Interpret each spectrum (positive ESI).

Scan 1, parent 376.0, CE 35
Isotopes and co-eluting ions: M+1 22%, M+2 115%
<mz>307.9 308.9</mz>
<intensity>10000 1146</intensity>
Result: Ion formula probably C15H17Cl3N3O2+. A better scan would help confirm this. Eluted at 118 s.

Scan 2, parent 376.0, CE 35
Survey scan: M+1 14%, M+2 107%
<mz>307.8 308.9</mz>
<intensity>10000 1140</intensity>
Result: Ion formula probably C15H17Cl3N3O2+. A better scan would help confirm this. Eluted at 124 s.

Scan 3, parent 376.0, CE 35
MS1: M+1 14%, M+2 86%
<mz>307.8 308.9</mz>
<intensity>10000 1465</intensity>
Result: Ion formula probably C15H17Cl3N3O2+. A better scan would help confirm this. Eluted at 128 s.

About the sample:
Source given for the study: Lotus japonicus
Acquired on: LTQ-FT (Thermo Fisher Scientific)
This injection: tissue: stem; organism: Lotus japonicus; ecotype: MG-20
Data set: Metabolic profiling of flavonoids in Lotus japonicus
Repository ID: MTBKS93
